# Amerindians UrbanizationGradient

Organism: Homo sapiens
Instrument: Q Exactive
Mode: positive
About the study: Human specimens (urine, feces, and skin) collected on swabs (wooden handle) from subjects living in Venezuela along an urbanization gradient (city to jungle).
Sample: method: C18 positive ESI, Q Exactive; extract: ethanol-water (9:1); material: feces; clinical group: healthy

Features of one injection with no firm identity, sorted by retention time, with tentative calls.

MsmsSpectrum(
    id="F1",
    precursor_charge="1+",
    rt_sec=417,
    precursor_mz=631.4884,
    ms2={631.4902: (10000, "precursor"), 318.1768: 1470, 317.1731: 1339, 319.2254: 406, 319.1871: (398, "C17H28NaO4+"), 81.0701: (296, "C6H9+"), 59.0500: (289, "C3H7O+"), 95.0858: (274, "C7H11+"), 308.2505: (264, "C23H32+•"), 347.2196: (256, "C19H32NaO4+"), 57.0703: (227, "C4H9+"), 131.0148: 195}
)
Best ion formula, uncertain: C37H68NaO6+. Likely class: Glycerolipids. A better scan would help confirm this.

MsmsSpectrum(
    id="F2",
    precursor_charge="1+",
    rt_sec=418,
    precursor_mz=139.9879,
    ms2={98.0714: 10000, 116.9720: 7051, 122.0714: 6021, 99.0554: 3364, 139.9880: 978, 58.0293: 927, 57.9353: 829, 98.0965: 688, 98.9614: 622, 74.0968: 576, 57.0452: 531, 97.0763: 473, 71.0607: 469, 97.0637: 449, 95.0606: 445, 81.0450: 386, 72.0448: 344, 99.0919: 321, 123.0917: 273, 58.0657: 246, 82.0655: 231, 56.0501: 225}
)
Likely inorganic or metal-containing ion. A better scan would help confirm this.

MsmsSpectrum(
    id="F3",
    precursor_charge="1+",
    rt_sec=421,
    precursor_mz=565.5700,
    ms2={282.2787: (10000, "C18H36NO+"), 310.3097: (9644, "C20H40NO+"), 281.2952: (3503, "C18H37N2+"), 309.3256: (3430, "C20H41N2+"), 327.3360: (2397, "C20H43N2O+"), 299.3050: (2283, "C18H39N2O+"), 264.2690: (2075, "C18H34N+"), 565.5703: (896, "precursor"), 282.3091: 391, 59.0498: 388, 87.0442: 278, 311.3134: 271, 95.0860: 235}
)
Likely N-[2-(hexadecanoylamino)ethyl]octadecanamide, CCCCCCCCCCCCCCCCCC(=O)NCCNC(=O)CCCCCCCCCCCCCCC or a close isomer (C36H72N2O2, [M+H]+). Likely class: Fatty Acyls.
Possible structures for C36H72N2O2 [M+H]+ (probability): N-[2-(hexadecanoylamino)ethyl]octadecanamide, CCCCCCCCCCCCCCCCCC(=O)NCCNC(=O)CCCCCCCCCCCCCCC (73%) | something else (27%)

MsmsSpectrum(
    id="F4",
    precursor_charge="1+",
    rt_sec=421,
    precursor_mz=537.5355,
    ms2={282.2788: (10000, "C18H36NO+"), 281.2949: (3120, "C18H37N2+"), 299.3052: (2404, "C18H39N2O+"), 283.2823: 566, 537.5353: (564, "precursor")}
)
[M+H]+ of C34H68N2O2; a weak lead is N-[2-(hexadecanoylamino)ethyl]hexadecanamide, CCCCCCCCCCCCCCCC(=O)NCCNC(=O)CCCCCCCCCCCCCCC or something close to it.
Possible structures for C34H68N2O2 [M+H]+ (probability): N-[2-(hexadecanoylamino)ethyl]hexadecanamide, CCCCCCCCCCCCCCCC(=O)NCCNC(=O)CCCCCCCCCCCCCCC (68%) | something else (32%)

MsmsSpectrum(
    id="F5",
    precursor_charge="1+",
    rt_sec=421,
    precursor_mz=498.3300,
    ms2={87.0443: (10000, "C4H7O2+"), 70.0656: 1980, 59.0497: (1277, "C3H7O+"), 112.0870: 1059, 203.1281: 382}
)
Best ion formula, uncertain: C23H48NO10+. A better scan would help confirm this.
Possible structures for C23H44O10 [M+NH4]+ (probability): CC(COC(C)COC(C)COC(C)COC(C)COC(C)COC(C)COC=O)OC=O (in silico) (11%) | something else (89%)

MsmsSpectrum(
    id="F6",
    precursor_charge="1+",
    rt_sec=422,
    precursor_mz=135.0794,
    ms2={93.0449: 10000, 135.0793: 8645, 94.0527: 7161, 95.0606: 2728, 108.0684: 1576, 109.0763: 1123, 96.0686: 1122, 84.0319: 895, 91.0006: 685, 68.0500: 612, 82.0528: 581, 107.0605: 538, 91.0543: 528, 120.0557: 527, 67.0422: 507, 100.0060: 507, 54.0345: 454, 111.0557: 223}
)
Neutral losses: HCN to 108.0684. By mass alone: 107.0605 C6H7N2+, 95.0606 C5H7N2+, 93.0449 C5H5N2+, 91.0543 C7H7+, 68.0500 C4H6N+.

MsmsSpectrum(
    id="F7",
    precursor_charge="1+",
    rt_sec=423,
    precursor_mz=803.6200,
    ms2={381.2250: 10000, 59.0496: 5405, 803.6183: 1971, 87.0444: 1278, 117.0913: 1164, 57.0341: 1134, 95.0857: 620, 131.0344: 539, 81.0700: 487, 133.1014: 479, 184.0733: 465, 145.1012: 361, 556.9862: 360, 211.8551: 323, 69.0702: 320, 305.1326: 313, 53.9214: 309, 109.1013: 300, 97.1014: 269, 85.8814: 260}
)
By mass alone: 95.0857 C7H11+, 87.0444 C4H7O2+, 59.0496 C3H7O+, 57.0341 C3H5O+.

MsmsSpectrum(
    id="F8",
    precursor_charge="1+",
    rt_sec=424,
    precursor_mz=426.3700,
    ms2={426.3727: (10000, "precursor"), 384.3630: (6030, "C27H46N+ loss of C2H2O"), 159.1172: (5537, "C12H15+"), 367.3354: (4946, "C27H43+ loss of C2H5NO"), 95.0859: (1792, "C7H11+"), 81.0703: (1603, "C6H9+"), 109.1011: (1593, "C8H13+"), 161.1333: (1049, "C12H17+"), 133.1012: 854, 107.0857: (852, "C8H11+"), 83.0858: (845, "C6H11+"), 385.3461: (729, "C27H45O+ loss of C2H3N"), 255.2106: (721, "C19H27+"), 173.1329: (720, "C13H17+"), 119.0859: (699, "C9H11+"), 79.0542: (665, "C6H7+"), 105.0702: (645, "C8H9+"), 121.1012: 644, 176.1449: 598, 71.0861: (587, "C5H11+"), 147.1169: (574, "C11H15+"), 149.1328: (538, "C11H17+"), 131.0858: (521, "C10H11+"), 241.1960: (519, "C18H25+"), 213.1640: (514, "C16H21+"), 368.3426: 493, 57.0704: (489, "C4H9+"), 90.9764: 458}
)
Best ion formula, uncertain: C29H48NO+. Likely class: Steroids and steroid derivatives.
Possible structures (probability): CC(=O)NC1CCC2(C)C(=CC=C3C2CCC2(C)C3CCC2C(C)CCCC(C)C)C1 as [M+H]+ (7%) | CC(=O)NC1CC2C3CCC(C(C)CCCC(C)C)C3(C)CCC2C2(C)CCC(O)CC12O as [M+H-2H2O]+ (4%) | something else (89%)

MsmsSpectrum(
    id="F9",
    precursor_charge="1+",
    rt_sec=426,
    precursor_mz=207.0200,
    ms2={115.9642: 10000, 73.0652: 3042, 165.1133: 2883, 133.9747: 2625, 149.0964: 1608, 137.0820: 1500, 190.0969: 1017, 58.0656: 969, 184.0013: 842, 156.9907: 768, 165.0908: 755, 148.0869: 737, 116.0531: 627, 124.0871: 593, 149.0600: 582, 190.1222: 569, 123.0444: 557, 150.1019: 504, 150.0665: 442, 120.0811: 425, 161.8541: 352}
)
No confident match or formula.

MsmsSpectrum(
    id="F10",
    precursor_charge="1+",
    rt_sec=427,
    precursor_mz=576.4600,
    ms2={576.4602: (10000, "precursor"), 414.4097: 4741, 162.0764: (3328, "C6H12NO4+"), 87.0442: (3181, "C4H7O2+"), 144.0660: (1954, "C6H10NO3+"), 559.4362: (1477, "C33H60NaO5+ loss of NH3"), 73.0287: (1251, "C3H5O2+"), 59.0497: (1064, "C3H7O+"), 95.0858: (953, "C7H11+"), 81.0703: (524, "C6H9+"), 97.0288: (501, "C5H5O2+"), 234.1190: 482, 233.1142: (405, "C12H18NaO3+"), 84.0447: (400, "C4H6NO+"), 291.1925: (341, "C16H28NaO3+"), 127.0396: (312, "C6H7O3+"), 109.1014: (309, "C8H13+"), 161.1326: (278, "C12H17+"), 235.1288: 270, 119.0854: (262, "C9H11+"), 72.0448: (261, "C3H6NO+"), 69.0338: (259, "C4H5O+"), 167.1627: 228, 204.0212: 228, 93.0697: (224, "C7H9+"), 85.9526: 209, 71.0863: (201, "C5H11+"), 56.9608: 187}
)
Ion C33H63NNaO5+, likely [M+Na]+ of C33H63NO5; structure open. This ion alone may not settle the call.

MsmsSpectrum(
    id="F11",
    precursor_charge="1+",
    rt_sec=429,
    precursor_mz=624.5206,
    ms2={183.1018: (10000, "C10H15O3+"), 195.1021: (5293, "C11H15O3+"), 295.1901: (4495, "C17H27O4+"), 167.1069: (3416, "C10H15O2+"), 277.1794: (3237, "C17H25O3+"), 153.0912: (3201, "C9H13O2+"), 165.0916: (2734, "C10H13O2+"), 213.1127: (2578, "C11H17O4+"), 209.1177: (1987, "C12H17O3+"), 151.1119: (1979, "C10H15O+"), 149.0965: (1676, "C10H13O+"), 87.0442: (1663, "C4H7O2+"), 606.6198: 1575, 125.0596: (1538, "C7H9O2+"), 99.0440: (1434, "C5H7O2+"), 133.1014: 1434, 95.0857: (1316, "C7H11+"), 125.0965: 1307, 59.0498: (1241, "C3H7O+"), 109.1015: (1160, "C8H13+"), 81.0702: (1111, "C6H9+"), 259.1696: (1074, "C17H23O2+"), 139.0758: (1032, "C8H11O2+"), 70.0656: 956, 447.3481: 947, 340.3594: (916, "C22H46NO+"), 93.0701: (876, "C7H9+"), 111.0806: (860, "C7H11O+")}
)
Best ion formula, uncertain: C37H70NO6+.

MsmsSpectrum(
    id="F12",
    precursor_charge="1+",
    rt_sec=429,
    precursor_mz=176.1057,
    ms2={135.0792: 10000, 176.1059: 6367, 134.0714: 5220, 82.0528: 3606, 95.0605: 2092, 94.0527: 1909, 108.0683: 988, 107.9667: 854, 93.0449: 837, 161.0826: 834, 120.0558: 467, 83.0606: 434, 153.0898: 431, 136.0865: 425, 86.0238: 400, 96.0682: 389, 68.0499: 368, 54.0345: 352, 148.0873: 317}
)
Unknown.

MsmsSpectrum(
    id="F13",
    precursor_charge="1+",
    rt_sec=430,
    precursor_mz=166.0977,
    ms2={124.0871: (10000, "C6H10N3+ loss of C2H2O"), 125.0823: 5908, 122.0714: (3757, "C6H8N3+ loss of C2H4O"), 166.0976: (2986, "precursor"), 83.0606: (1681, "C4H7N2+ loss of C4H5NO"), 107.0605: (790, "C6H7N2+ loss of C2H5NO"), 148.0867: (617, "C8H10N3+ loss of H2O"), 123.0750: 378, 120.0807: 364, 59.0609: 310, 123.0919: 279, 138.1025: 267, 95.0605: 240, 111.0920: 228, 97.0760: 216, 109.0764: 215}
)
Ion C8H12N3O+, likely [M+H]+ of C8H11N3O; structure open.
Possible structures for C8H11N3O [M+H]+ (probability): N-[(2-methylpyrimidin-4-yl)methyl]acetamide, CC(=O)NCc1ccnc(C)n1 (5%) | CC(=O)Cc1cnc(C)nc1N (in silico) (5%) | Cc1ncc(CCC=O)c(N)n1 (in silico) (3%) | something else (87%)

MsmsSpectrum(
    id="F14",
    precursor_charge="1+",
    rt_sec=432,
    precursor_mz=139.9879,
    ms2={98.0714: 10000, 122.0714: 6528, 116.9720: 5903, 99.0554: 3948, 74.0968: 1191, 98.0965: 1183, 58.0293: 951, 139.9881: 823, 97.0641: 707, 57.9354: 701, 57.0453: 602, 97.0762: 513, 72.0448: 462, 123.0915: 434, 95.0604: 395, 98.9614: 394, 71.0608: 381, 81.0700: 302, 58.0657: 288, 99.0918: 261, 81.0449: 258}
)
Likely inorganic or metal-containing ion. A better scan would help confirm this.

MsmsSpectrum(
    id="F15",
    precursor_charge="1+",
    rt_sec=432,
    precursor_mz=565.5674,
    ms2={282.2788: (10000, "C18H36NO+"), 310.3098: (9175, "C20H40NO+"), 281.2949: (2917, "C18H37N2+"), 309.3261: (2817, "C20H41N2+"), 299.3052: (2170, "C18H39N2O+"), 327.3371: (1965, "C20H43N2O+"), 565.5667: (861, "precursor"), 311.3134: 659, 283.2826: 424, 264.2685: (421, "C18H34N+")}
)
Likely N-[2-(hexadecanoylamino)ethyl]octadecanamide, CCCCCCCCCCCCCCCCCC(=O)NCCNC(=O)CCCCCCCCCCCCCCC or a close isomer (C36H72N2O2, [M+H]+). Likely class: Fatty Acyls.
Possible structures for C36H72N2O2 [M+H]+ (probability): N-[2-(hexadecanoylamino)ethyl]octadecanamide, CCCCCCCCCCCCCCCCCC(=O)NCCNC(=O)CCCCCCCCCCCCCCC (73%) | something else (27%)
